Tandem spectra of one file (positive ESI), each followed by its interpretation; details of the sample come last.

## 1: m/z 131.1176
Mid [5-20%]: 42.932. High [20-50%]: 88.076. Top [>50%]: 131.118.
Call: C6H15N2O+; most likely C6H14N2O as [M+H]+. No structure assigned. This scan alone may not settle the call. Observed at 835 s. CE 50.
Candidates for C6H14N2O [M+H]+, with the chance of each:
  1-Piperazineethanol, OCCN1CCNCC1 23%
  not listed 77%
Peak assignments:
  88.076: C4H10NO+
  131.118: precursor

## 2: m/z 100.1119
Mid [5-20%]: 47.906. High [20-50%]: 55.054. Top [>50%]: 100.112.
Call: The ion is C6H14N+. This scan alone may not settle the call. Observed at 833 s. CE 50.
Peak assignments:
  55.054: C4H7+
  100.112: precursor

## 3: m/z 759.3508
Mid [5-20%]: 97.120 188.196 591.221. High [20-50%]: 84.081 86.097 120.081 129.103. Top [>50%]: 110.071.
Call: Low-mass fragments fit 129.103 C6H13N2O+, 120.081 C8H10N+, 110.071 C5H8N3+, 86.097 C5H12N+, 84.081 C5H10N+. The spectrum may be mixed. Observed at 837 s. CE 50.

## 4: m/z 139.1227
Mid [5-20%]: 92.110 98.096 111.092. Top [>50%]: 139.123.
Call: The ion is C8H15N2+. Observed at 834 s. CE 50.

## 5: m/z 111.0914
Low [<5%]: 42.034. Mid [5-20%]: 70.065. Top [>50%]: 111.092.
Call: The ion is C6H11N2+. This scan alone may not settle the call. Observed at 834 s. CE 50.
Peak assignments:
  42.034: C2H4N+
  70.065: C4H8N+
  111.092: precursor

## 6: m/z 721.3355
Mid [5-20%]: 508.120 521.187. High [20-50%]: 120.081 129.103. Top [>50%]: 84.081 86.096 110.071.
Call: Low-mass fragments fit 129.103 C6H13N2O+, 120.081 C8H10N+, 110.071 C5H8N3+, 86.096 C5H12N+, 84.081 C5H10N+. Observed at 834 s. CE 50.

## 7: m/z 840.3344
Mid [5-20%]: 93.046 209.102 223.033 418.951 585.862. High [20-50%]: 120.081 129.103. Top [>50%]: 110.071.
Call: Low-mass fragments fit 120.081 C8H10N+, 110.071 C5H8N3+. The spectrum may be mixed. Observed at 835 s. CE 50.

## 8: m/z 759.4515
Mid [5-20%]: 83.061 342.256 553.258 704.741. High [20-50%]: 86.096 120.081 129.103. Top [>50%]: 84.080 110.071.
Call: Low-mass fragments fit 120.081 C8H10N+, 110.071 C5H8N3+, 86.096 C5H12N+, 84.080 C5H10N+. The spectrum may be mixed. Observed at 836 s. CE 50.

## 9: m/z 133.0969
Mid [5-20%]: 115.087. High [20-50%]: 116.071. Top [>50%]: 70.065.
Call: Likely Ornithine, NCCCC(N)C(=O)O (C5H12N2O2, [M+H]+). Likely class: Carboxylic acids and derivatives. Observed at 834 s. CE 50.
Candidates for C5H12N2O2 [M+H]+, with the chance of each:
  Ornithine, NCCCC(N)C(=O)O 83%
  not listed 17%
Peak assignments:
  70.065: C4H8N+
  115.087: C5H11N2O+
  116.071: C5H10NO2+

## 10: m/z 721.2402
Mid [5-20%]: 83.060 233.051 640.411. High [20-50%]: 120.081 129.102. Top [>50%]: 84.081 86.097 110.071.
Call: Candidate ion formulas, none certain: C28H41N4O18+, score 0.41. Low-mass fragments fit 129.102 C6H13N2O+, 120.081 C8H10N+, 110.071 C5H8N3+, 86.097 C5H12N+, 84.081 C5H10N+, 83.060 C4H7N2+. The spectrum may be mixed. Observed at 834 s. CE 50.

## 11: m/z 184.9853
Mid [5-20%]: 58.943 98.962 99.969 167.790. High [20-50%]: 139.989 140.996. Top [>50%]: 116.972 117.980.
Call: Likely inorganic or metal-containing ion. Observed at 837 s. CE 50.

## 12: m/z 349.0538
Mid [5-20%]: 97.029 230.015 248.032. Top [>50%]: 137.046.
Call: Likely Inosine-5'-monophosphate, O=c1nc[nH]c2c1ncn2C1OC(COP(=O)(O)O)C(O)C1O or a close isomer (C10H13N4O8P, [M+H]+). Observed at 834 s. CE 50.
Candidates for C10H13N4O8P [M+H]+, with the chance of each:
  Inosine-5'-monophosphate, O=c1nc[nH]c2c1ncn2C1OC(COP(=O)(O)O)C(O)C1O 49%
  Inosine 2'-phosphate, O=c1nc[nH]c2c1ncn2C1OC(CO)C(O)C1OP(=O)(O)O 5%
  O=P(O)(O)OCC1OC(n2cnc3nc(O)ncc32)C(O)C1O 5%
  not listed 41%
Peak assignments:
  97.029: C5H5O2+
  137.046: C5H5N4O+
  248.032: C8H11NO6P+

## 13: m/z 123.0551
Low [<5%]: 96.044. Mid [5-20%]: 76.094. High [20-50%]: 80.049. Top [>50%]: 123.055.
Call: [M+H]+ of C6H6N2O; best candidate, uncertain: Nicotinamide, NC(=O)c1cccnc1. Observed at 832 s. CE 50.
Candidates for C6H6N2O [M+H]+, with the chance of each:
  Nicotinamide, NC(=O)c1cccnc1 54%
  Isonicotinamide, NC(=O)c1ccncc1 12%
  not listed 34%
Peak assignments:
  80.049: C5H6N+
  96.044: C5H6NO+
  123.055: precursor

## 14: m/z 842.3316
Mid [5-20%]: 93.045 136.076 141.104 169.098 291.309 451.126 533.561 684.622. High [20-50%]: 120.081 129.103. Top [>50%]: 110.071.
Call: Low-mass fragments fit 136.076 C8H10NO+, 129.103 C6H13N2O+, 120.081 C8H10N+, 110.071 C5H8N3+, 93.045 C5H5N2+. The spectrum may be mixed. Observed at 833 s. CE 50.

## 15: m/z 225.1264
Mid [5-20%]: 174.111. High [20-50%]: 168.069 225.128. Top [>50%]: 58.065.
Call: C8H21N2O3S+; most likely C8H20N2O3S as [M+H]+. No structure assigned. Observed at 834 s. CE 50.
Peak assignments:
  58.065: C3H8N+
  168.069: C5H14NO3S+
  225.128: precursor

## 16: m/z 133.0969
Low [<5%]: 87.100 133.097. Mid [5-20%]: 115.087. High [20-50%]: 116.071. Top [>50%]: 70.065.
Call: Likely Ornithine, NCCCC(N)C(=O)O (C5H12N2O2, [M+H]+). Observed at 839 s. CE 50.
Candidates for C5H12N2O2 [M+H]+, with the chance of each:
  Ornithine, NCCCC(N)C(=O)O 83%
  not listed 17%
Peak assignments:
  70.065: C4H8N+
  115.087: C5H11N2O+
  116.071: C5H10NO2+
  133.097: precursor

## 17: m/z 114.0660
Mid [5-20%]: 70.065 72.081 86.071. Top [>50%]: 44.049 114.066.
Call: Likely Creatinine, CN1CC(=O)NC1=N (C4H7N3O, [M+H]+). Likely class: Carboxylic acids and derivatives. Observed at 831 s. CE 50.
Candidates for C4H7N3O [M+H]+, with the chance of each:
  Creatinine, CN1CC(=O)NC1=N 87%
  not listed 13%
Peak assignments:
  44.049: C2H6N+
  86.071: C3H8N3+
  114.066: precursor

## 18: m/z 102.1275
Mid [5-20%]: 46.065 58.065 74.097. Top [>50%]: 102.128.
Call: Likely Triethylamine, CCN(CC)CC (C6H15N, [M+H]+). Observed at 838 s. CE 50.
Candidates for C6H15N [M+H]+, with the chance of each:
  Triethylamine, CCN(CC)CC 71%
  not listed 29%
Peak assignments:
  46.065: C2H8N+
  58.065: C3H8N+
  74.097: C4H12N+
  102.128: precursor

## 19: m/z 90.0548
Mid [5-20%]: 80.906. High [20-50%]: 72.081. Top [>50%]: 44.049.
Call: C3H8NO2+; most likely C3H7NO2 as [M+H]+. No structure assigned. Observed at 832 s. CE 50.
Candidates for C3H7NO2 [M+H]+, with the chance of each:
  Alanine, CC(N)C(=O)O 14%
  Sarcosine, CNCC(=O)O 3%
  not listed 83%
Peak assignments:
  44.049: C2H6N+

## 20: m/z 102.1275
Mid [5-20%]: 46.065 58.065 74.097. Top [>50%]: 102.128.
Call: Likely Triethylamine, CCN(CC)CC (C6H15N, [M+H]+). Likely class: Organonitrogen compounds. Observed at 833 s. CE 50.
Candidates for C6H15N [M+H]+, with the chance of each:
  Triethylamine, CCN(CC)CC 71%
  not listed 29%
Peak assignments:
  46.065: C2H8N+
  58.065: C3H8N+
  74.097: C4H12N+
  102.128: precursor

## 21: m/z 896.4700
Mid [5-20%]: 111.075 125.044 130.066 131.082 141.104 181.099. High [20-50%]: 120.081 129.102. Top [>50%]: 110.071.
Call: Low-mass fragments fit 129.102 C6H13N2O+, 120.081 C8H10N+, 110.071 C5H8N3+. The spectrum may be mixed. Observed at 833 s. CE 50.

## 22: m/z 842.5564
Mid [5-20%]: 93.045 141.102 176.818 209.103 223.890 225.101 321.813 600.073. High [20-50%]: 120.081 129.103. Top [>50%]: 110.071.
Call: Low-mass fragments fit 141.102 C7H13N2O+, 129.103 C6H13N2O+, 120.081 C8H10N+, 110.071 C5H8N3+, 93.045 C5H5N2+. Observed at 835 s. CE 50.

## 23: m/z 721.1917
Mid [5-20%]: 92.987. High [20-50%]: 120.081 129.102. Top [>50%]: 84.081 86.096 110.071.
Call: Low-mass fragments fit 129.102 C6H13N2O+, 110.071 C5H8N3+, 86.096 C5H12N+, 84.081 C5H10N+. The spectrum may be mixed. Observed at 838 s. CE 50.

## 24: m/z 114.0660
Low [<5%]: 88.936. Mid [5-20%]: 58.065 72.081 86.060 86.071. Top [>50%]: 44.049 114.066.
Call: Likely Creatinine, CN1CC(=O)NC1=N (C4H7N3O, [M+H]+). Observed at 836 s. CE 50.
Candidates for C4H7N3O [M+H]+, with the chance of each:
  Creatinine, CN1CC(=O)NC1=N 87%
  not listed 13%
Peak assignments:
  44.049: C2H6N+
  58.065: C3H8N+
  86.071: C3H8N3+
  114.066: precursor

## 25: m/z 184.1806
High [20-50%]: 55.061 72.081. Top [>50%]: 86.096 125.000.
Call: C10H22N3+; most likely C10H21N3 as [M+H]+. No structure assigned. The spectrum may be mixed. Observed at 832 s. CE 50.
Candidates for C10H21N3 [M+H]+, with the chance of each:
  3-[3-(diethylamino)propylamino]propanenitrile, CCN(CC)CCCNCCC#N 10%
  not listed 90%
Peak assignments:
  72.081: C4H10N+
  86.096: C5H12N+

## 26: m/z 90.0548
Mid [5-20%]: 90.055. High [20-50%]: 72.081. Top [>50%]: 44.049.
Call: [M+H]+ of C3H7NO2; best candidate, uncertain: Alanine, CC(N)C(=O)O. Observed at 837 s. CE 50.
Candidates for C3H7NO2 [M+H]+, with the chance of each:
  Alanine, CC(N)C(=O)O 51%
  Sarcosine, CNCC(=O)O 13%
  not listed 36%
Peak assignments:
  44.049: C2H6N+
  90.055: precursor

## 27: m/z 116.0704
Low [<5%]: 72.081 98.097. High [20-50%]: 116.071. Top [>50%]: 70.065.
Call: Likely Proline, O=C(O)C1CCCN1 (C5H9NO2, [M+H]+). Observed at 836 s. CE 50.
Candidates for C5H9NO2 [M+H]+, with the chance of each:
  Proline, O=C(O)C1CCCN1 88%
  not listed 12%
Peak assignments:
  70.065: C4H8N+ pyrrolinium (proline/pyrrolidine immonium)
  116.071: precursor

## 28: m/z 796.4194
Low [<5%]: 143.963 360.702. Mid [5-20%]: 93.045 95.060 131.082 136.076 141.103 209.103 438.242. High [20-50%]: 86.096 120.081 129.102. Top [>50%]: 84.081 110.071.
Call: Low-mass fragments fit 129.102 C6H13N2O+, 120.081 C8H10N+, 110.071 C5H8N3+, 95.060 C5H7N2+, 93.045 C5H5N2+, 86.096 C5H12N+, 84.081 C5H10N+. The spectrum may be mixed. Observed at 834 s. CE 50.

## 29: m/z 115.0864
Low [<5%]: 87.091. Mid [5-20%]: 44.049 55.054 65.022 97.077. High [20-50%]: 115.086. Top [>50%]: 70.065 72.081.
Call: C5H11N2O+; most likely C5H10N2O as [M+H]+. No structure assigned. The spectrum may be mixed. Observed at 838 s. CE 50.
Candidates, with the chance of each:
  3-aminopiperidin-2-one, NC1CCCNC1=O as [M+H]+ 46%
  Ornithine, NCCCC(N)C(=O)O as [M+H-H2O]+ 18%
  not listed 36%
Peak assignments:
  44.049: C2H6N+
  55.054: C4H7+
  70.065: C4H8N+
  72.081: C4H10N+
  87.091: C4H11N2+
  97.077: C5H9N2+
  115.086: precursor

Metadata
Source: Homo sapiens (uninfected)
Mass spectrometer: Thermo Orbitrap Exploris 240
Material: red blood cells
Time: 12 h
Dose: 41 µM
Health: uninfected
This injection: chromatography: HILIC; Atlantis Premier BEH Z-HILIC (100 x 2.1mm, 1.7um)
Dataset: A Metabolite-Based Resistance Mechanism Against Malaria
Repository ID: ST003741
